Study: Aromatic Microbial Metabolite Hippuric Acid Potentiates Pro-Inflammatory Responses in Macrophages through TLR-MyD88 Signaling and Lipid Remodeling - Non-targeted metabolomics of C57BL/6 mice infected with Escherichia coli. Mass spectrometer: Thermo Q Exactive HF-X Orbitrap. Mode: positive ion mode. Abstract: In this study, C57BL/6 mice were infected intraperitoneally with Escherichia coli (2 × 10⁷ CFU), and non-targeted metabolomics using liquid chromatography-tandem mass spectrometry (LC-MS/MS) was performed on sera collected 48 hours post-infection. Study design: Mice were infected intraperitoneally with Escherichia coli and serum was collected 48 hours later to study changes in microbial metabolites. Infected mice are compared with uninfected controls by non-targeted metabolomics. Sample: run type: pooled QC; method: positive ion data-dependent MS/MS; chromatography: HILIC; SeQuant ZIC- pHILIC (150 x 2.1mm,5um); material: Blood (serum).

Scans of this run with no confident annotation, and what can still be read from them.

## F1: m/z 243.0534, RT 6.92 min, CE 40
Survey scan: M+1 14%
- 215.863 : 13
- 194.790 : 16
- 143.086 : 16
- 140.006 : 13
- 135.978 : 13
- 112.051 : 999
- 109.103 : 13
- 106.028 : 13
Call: Ion formula C11H12KN2O2+; adduct and structure open. This ion alone may not settle the call.

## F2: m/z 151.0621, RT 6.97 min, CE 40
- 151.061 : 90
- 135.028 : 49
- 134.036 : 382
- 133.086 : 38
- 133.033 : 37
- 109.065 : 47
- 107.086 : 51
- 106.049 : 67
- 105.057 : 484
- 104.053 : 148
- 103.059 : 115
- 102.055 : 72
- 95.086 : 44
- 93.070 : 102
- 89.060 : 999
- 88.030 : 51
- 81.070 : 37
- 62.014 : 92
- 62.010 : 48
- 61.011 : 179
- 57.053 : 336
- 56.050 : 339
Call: [M+H]+ of C5H11NO2S, probably Methionine, CSCCC(N)C(=O)O. Likely class: Carboxylic acids and derivatives. What was isolated is the M+1 isotope of that ion. The spectrum may be mixed.

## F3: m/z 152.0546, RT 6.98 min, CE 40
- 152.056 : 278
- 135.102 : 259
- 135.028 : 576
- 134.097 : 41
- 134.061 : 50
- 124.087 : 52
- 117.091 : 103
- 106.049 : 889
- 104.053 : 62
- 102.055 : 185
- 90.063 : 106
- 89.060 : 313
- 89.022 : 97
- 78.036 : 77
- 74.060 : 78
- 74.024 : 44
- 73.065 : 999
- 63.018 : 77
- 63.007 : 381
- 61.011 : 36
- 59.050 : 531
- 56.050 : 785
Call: Neutral losses: NH3 to 135.028, CH2O2 to 106.049. Fragments with one fitting formula: 102.055 C4H8NO2+, 89.060 C4H9O2+, 74.060 C3H8NO+, 73.065 C4H9O+. Commonly read as 89.060 (polyethylene glycol unit), though other structures fit. The spectrum may be mixed.

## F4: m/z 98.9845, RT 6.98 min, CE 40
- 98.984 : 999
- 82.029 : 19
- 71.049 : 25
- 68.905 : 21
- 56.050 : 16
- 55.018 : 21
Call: Best ion formula, uncertain: H4O4P+. May be an in-source fragment.

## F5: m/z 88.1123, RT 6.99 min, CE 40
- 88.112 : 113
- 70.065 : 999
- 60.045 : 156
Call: Best ion formula, uncertain: C5H14N+. The spectrum may be mixed.

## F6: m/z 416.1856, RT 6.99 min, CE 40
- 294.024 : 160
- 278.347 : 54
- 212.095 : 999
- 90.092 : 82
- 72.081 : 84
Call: Formula candidates: C18H30N3O6S+, score 0.28. Fragments with one fitting formula: 90.092 C4H12NO+, 72.081 C4H10N+.

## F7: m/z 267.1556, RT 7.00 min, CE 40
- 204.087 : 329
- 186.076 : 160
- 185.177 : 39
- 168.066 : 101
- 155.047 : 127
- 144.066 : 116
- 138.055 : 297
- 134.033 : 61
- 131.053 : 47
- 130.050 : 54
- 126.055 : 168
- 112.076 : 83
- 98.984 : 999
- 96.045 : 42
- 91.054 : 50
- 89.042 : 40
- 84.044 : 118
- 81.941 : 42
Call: Unassigned. The spectrum may be mixed.

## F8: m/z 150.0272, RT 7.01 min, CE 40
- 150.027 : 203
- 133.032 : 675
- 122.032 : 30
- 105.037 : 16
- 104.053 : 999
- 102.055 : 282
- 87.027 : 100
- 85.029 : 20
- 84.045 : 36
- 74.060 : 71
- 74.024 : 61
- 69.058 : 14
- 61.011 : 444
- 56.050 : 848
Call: Fragments with one fitting formula: 74.024 C2H4NO2+. The spectrum may be mixed.

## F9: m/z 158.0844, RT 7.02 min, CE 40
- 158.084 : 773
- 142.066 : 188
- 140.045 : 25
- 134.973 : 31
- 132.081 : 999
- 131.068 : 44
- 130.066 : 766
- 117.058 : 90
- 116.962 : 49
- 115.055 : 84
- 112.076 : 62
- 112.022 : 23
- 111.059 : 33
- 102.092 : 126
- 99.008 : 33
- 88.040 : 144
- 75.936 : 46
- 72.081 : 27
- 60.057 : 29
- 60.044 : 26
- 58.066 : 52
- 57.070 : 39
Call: Fragments with one fitting formula: 142.066 C10H8N+, 130.066 C9H8N+, 115.055 C9H7+. Commonly read as 130.066 (indole methylene), though other structures fit. The spectrum may be mixed.

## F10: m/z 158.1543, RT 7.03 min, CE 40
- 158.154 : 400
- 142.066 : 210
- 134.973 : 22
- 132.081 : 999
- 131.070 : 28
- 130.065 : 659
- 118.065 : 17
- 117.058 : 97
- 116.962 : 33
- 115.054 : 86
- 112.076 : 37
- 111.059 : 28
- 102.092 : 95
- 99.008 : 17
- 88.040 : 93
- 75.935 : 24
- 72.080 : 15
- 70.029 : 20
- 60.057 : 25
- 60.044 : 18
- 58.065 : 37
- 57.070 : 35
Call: Best ion formula, uncertain: C9H20NO+. Much of the strong signal is not assigned to this ion. The spectrum may be mixed.

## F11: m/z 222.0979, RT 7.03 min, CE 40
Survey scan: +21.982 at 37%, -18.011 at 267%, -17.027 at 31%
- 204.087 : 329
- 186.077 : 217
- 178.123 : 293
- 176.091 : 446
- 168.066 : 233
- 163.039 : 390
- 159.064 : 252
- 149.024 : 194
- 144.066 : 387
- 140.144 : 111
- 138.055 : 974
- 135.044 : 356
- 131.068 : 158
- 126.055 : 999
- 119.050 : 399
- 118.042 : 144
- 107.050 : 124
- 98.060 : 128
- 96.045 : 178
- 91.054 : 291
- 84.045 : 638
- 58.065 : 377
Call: Peaks explained: 138.055 C7H8NO2+, 126.055 C6H8NO2+, 84.045 C4H6NO+. [M+H]+ of C8H15NO6; a weak lead is N-acetylglucosamine, CC(=O)NC1C(O)OC(CO)C(O)C1O or something close to it. Likely class: Organooxygen compounds.
Possible structures for C8H15NO6 [M+H]+ (probability): N-acetylglucosamine, CC(=O)NC1C(O)OC(CO)C(O)C1O, p=0.18; N-Acetyl-D-Mannosamine, CC(=O)NC(C=O)C(O)C(O)C(O)CO, p=0.11; something else, p=0.71

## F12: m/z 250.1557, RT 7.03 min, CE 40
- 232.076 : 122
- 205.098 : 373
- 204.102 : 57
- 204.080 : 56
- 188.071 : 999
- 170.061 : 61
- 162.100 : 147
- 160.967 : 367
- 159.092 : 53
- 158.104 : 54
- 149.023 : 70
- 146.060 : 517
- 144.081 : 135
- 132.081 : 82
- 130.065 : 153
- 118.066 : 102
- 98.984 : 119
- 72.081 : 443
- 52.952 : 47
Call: Formula candidates: C13H20N3O2+, score 0.16. Neutral losses: C2H7N to 205.098. Fragments with one fitting formula: 144.081 C10H10N+, 132.081 C9H10N+, 130.065 C9H8N+, 118.066 C8H8N+, 72.081 C4H10N+. Commonly read as 130.065 (indole methylene), though other structures fit.

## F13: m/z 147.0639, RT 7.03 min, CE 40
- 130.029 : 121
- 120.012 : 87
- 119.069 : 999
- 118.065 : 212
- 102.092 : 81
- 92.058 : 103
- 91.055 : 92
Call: Ion formula C9H8NO+; adduct and structure open. What was isolated is the M+1 isotope of that ion. The spectrum may be mixed.

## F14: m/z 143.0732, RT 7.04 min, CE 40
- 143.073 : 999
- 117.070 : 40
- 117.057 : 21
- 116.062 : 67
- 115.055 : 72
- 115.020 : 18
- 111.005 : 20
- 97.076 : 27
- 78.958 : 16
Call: Neutral losses: HCN to 116.062. Fragments with one fitting formula: 115.055 C9H7+. The spectrum may be mixed.

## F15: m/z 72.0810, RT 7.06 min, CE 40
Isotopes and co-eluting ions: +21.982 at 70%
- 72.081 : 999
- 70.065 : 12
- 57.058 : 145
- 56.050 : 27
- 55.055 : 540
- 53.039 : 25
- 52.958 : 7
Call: Fragment formulas: 56.050 C3H6N+, 55.055 C4H7+. Ion formula C4H10N+; adduct and structure open.

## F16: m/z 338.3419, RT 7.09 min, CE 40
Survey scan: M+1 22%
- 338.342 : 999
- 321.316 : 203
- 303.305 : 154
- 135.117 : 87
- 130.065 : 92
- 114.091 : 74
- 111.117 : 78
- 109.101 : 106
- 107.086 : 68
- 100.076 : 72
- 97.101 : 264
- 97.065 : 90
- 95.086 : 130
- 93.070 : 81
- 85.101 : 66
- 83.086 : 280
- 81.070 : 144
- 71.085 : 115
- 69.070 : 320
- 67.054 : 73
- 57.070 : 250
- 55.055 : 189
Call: Fragments: 321.316 C22H41O+, 97.101 C7H13+, 83.086 C6H11+, 69.070 C5H9+, 57.070 C4H9+, 55.055 C4H7+. C22H44NO+; most likely C22H43NO as [M+H]+. No structure assigned. Likely class: Fatty Acyls.

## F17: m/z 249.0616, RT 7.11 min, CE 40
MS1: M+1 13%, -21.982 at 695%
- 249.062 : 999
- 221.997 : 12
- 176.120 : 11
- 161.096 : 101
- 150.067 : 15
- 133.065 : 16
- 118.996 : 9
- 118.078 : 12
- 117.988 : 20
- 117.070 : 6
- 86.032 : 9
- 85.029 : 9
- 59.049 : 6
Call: Fragments with one fitting formula: 117.070 C9H9+, 85.029 C4H5O2+, 59.049 C3H7O+.

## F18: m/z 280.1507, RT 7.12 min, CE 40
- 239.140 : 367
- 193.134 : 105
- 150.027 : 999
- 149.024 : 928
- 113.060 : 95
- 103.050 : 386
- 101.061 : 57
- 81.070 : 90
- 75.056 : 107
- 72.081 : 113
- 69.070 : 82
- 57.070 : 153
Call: Fragments with one fitting formula: 113.060 C6H9O2+, 103.050 C3H7N2O2+, 75.056 C2H7N2O+, 72.081 C4H10N+, 57.070 C4H9+.

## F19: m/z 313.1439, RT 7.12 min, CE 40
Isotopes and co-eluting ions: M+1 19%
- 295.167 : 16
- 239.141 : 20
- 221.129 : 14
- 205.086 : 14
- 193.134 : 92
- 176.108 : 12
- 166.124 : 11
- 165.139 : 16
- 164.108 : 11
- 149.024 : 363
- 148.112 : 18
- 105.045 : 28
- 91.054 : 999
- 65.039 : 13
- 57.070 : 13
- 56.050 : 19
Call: Fragments: 149.024 C8H5O3+, 91.054 C7H7+. [M+H]+ of C19H20O4; probably Benzyl butyl phthalate, CCCCOC(=O)c1ccccc1C(=O)OCc1ccccc1 or a near isomer. Likely class: Benzene and substituted derivatives.
Possible structures for C19H20O4 [M+H]+ (probability): Benzyl butyl phthalate, CCCCOC(=O)c1ccccc1C(=O)OCc1ccccc1, p=0.85; something else, p=0.15

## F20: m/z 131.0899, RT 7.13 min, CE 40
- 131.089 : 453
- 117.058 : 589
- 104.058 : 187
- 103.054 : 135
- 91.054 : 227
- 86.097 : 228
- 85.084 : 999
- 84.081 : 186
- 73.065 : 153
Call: Ion formula C6H12NO2+; adduct and structure open. What was isolated is the M+1 isotope of that ion.

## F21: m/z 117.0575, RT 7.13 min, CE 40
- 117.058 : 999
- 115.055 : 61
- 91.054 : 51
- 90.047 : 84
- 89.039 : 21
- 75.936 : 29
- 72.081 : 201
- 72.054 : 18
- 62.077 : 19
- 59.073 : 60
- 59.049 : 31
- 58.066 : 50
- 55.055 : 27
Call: Neutral losses: HCN to 90.047. Fragments with one fitting formula: 89.039 C7H5+. The spectrum may be mixed.

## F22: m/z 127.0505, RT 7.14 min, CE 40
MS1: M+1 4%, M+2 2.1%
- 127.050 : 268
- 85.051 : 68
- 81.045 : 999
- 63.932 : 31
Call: C5H7N2O2+; most likely C5H6N2O2 as [M+H]+. No structure assigned.
Possible structures for C5H6N2O2 [M+H]+ (probability): 4-imidazoleacetic acid, O=C(O)Cc1cnc[nH]1, p=0.36; 1-Imidazoleacetic acid, O=C(O)Cn1ccnc1, p=0.15; something else, p=0.49
